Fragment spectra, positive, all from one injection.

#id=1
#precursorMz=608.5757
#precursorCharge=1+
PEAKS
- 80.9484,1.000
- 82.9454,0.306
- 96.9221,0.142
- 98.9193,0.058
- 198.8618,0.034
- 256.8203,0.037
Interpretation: Likely inorganic or metal-containing ion. Retention 0.6 min.

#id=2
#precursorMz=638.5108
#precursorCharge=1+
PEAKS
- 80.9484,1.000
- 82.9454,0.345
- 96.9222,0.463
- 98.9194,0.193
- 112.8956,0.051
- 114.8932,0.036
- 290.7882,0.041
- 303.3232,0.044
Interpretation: Likely inorganic or metal-containing ion. Retention 0.6 min.

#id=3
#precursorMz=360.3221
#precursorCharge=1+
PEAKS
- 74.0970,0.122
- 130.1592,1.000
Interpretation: Ion formula probably C19H42N3O3+. Retention 1.7 min.
Peak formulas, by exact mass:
m/z 74.0970 C4H12N+
m/z 130.1592 C8H20N+

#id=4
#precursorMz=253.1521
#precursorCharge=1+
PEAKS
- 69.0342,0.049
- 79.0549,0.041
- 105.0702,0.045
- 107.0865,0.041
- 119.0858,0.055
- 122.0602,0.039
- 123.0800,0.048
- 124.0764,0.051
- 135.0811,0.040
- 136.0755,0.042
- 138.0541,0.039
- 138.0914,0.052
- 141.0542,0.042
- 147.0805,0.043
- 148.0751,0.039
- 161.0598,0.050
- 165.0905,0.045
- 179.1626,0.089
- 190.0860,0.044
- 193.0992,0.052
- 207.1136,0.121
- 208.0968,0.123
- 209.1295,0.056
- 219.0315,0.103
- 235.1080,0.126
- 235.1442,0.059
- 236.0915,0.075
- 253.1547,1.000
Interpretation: Low-mass fragments fit 69.0342 C4H5O+. Formula: undetermined. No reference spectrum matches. Retention 1.8 min.

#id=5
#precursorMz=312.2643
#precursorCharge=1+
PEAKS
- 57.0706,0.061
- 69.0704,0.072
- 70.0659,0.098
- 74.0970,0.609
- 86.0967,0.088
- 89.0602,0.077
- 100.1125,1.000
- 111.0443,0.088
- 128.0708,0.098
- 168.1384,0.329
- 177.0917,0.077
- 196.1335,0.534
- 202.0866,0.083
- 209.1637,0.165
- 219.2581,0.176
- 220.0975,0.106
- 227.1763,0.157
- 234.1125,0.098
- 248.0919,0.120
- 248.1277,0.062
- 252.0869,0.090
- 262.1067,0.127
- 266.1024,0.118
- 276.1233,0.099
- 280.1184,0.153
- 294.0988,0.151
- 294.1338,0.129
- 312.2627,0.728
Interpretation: Low-mass fragments fit 168.1384 C10H18NO+, 128.0708 C6H10NO2+, 111.0443 C6H7O2+, 100.1125 C6H14N+, 89.0602 C4H9O2+, 86.0967 C5H12N+, 74.0970 C4H12N+, 69.0704 C5H9+. Tentative formulas, best first: C17H34N3O2+ 0.34. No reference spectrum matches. Retention 2.8 min.

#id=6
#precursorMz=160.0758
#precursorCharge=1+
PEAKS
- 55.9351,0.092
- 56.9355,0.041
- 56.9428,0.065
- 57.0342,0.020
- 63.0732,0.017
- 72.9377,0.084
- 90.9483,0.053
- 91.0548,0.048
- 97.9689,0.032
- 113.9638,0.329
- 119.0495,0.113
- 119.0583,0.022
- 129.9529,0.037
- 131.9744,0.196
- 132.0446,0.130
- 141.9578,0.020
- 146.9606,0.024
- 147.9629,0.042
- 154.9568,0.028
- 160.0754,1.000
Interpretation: Ion formula C10H10NO+; adduct and structure open. Another ion of the same compound would help confirm this. Retention 2.9 min.

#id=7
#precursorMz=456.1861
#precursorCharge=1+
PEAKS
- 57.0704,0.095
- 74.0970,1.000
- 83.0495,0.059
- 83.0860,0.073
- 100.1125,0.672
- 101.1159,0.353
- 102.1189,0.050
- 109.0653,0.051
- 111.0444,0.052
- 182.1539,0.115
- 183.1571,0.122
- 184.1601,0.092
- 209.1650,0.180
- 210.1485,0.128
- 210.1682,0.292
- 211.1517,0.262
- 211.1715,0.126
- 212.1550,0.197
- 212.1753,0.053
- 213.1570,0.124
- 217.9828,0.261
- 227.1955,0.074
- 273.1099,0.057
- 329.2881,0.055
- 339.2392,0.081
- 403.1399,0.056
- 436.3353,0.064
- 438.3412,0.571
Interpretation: Low-mass fragments fit 111.0444 C6H7O2+, 109.0653 C7H9O+, 100.1125 C6H14N+, 83.0860 C6H11+, 83.0495 C5H7O+, 74.0970 C4H12N+, 57.0704 C4H9+. Formula: undetermined. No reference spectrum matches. Retention 4.1 min.

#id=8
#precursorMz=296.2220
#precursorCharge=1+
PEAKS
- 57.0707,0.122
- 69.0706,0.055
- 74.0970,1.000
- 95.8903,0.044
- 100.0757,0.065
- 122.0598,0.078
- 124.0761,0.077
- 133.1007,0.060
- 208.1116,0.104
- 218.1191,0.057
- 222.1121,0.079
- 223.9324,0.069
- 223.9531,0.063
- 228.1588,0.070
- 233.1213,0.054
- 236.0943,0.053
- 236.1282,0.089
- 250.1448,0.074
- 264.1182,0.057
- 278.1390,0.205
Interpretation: Ion formula probably C17H30NO3+. Retention 4.6 min.
Peak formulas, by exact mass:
m/z 57.0707 C4H9+
m/z 69.0706 C5H9+
m/z 74.0970 C4H12N+
m/z 100.0757 C5H10NO+
m/z 122.0598 C7H8NO+
m/z 124.0761 C7H10NO+
m/z 133.1007 C10H13+

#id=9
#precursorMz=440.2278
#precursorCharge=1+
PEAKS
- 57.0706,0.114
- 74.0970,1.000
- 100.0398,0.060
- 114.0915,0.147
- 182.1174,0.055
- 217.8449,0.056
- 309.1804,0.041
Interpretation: Low-mass fragments fit 114.0915 C6H12NO+, 100.0398 C4H6NO2+, 74.0970 C4H12N+, 57.0706 C4H9+. Formula: undetermined. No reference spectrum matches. Retention 4.6 min.

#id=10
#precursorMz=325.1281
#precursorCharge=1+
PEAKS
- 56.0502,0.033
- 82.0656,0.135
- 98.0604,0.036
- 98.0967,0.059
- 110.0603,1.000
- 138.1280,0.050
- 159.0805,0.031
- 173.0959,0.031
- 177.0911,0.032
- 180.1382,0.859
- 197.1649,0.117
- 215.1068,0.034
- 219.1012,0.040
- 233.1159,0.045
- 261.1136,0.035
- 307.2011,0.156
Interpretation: Ion formula C16H21O7+; adduct and structure open. This scan alone may not settle the call. Much of the strong signal is not assigned to this ion. Retention 4.6 min.

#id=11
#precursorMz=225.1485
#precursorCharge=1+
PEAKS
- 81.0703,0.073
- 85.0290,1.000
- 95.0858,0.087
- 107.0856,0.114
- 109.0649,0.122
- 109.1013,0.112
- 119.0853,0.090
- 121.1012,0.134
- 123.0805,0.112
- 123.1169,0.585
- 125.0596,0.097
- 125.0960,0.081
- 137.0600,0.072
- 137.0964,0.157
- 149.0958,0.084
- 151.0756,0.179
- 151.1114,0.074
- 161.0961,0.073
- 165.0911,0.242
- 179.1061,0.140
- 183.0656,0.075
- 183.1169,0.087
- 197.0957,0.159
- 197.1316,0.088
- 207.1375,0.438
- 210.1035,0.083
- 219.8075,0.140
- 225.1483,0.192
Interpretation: Ion C13H21O3+, likely [M+H]+ of C13H20O3; structure open. Retention 5.1 min.
Peak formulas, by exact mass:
m/z 81.0703 C6H9+
m/z 85.0290 C4H5O2+
m/z 95.0858 C7H11+
m/z 107.0856 C8H11+
m/z 109.0649 C7H9O+
m/z 109.1013 C8H13+
m/z 119.0853 C9H11+
m/z 121.1012 C9H13+
m/z 123.0805 C8H11O+
m/z 123.1169 C9H15+
m/z 125.0596 C7H9O2+
m/z 125.0960 C8H13O+
m/z 137.0600 C8H9O2+ (loss of C5H12O)
m/z 137.0964 C9H13O+ (loss of C4H8O2)
m/z 149.0958 C10H13O+ (loss of C3H8O2)
m/z 151.0756 C9H11O2+ (loss of C4H10O)
m/z 151.1114 C10H15O+ (loss of C3H6O2)
m/z 161.0961 C11H13O+ (loss of C2H8O2)
m/z 165.0911 C10H13O2+ (loss of C3H8O)
m/z 225.1483 C13H21O3+ (precursor)

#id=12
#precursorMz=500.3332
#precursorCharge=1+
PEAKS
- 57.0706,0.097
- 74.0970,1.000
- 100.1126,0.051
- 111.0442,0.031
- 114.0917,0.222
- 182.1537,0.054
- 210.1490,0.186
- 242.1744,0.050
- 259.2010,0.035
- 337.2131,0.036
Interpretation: Ion C25H46N3O7+, likely [M+H]+ of C25H45N3O7; structure open. This scan alone may not settle the call. Retention 5.2 min.
Candidates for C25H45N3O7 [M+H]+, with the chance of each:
COC(=O)CCCCC(=O)NCCCCCC(=O)NCCCCCC(=O)NCCCCCC(=O)O (in silico) 0.11
other 0.89
Peak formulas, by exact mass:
m/z 57.0706 C4H9+
m/z 74.0970 C4H12N+
m/z 100.1126 C6H14N+
m/z 114.0917 C6H12NO+
m/z 182.1537 C11H20NO+
m/z 210.1490 C12H20NO2+

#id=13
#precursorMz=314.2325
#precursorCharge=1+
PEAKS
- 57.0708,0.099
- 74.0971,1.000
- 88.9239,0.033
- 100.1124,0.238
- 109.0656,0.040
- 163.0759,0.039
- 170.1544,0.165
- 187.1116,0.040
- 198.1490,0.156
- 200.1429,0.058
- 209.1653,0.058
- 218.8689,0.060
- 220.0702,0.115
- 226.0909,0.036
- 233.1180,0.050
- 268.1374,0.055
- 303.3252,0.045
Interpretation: Ion formula probably C17H32NO4+. Retention 5.2 min.
Peak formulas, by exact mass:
m/z 57.0708 C4H9+
m/z 74.0971 C4H12N+
m/z 100.1124 C6H14N+
m/z 109.0656 C7H9O+
m/z 170.1544 C10H20NO+
m/z 198.1490 C11H20NO2+

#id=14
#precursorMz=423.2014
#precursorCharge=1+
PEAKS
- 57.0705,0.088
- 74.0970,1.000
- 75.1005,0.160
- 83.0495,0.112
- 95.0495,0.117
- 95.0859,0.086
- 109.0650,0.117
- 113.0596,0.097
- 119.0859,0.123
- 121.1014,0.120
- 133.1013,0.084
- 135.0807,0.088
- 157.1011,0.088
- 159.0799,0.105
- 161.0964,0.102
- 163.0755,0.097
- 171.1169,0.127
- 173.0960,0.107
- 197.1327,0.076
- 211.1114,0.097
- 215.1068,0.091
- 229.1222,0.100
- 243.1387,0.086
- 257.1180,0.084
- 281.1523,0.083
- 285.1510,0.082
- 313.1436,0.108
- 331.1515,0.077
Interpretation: Ion formula probably C22H31O8+. Retention 5.8 min.

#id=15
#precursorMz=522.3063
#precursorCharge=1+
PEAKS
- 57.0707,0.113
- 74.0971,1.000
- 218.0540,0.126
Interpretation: Ion formula probably C28H44NO8+. Retention 6.7 min.
Peak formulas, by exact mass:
m/z 57.0707 C4H9+
m/z 74.0971 C4H12N+

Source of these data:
Source given for the study: environmental samples
Instrument: Q Exactive
Material: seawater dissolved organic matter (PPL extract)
Method: LC-MS/MS positive mode, Q Exactive
Setting: shipboard incubation experiment
Project: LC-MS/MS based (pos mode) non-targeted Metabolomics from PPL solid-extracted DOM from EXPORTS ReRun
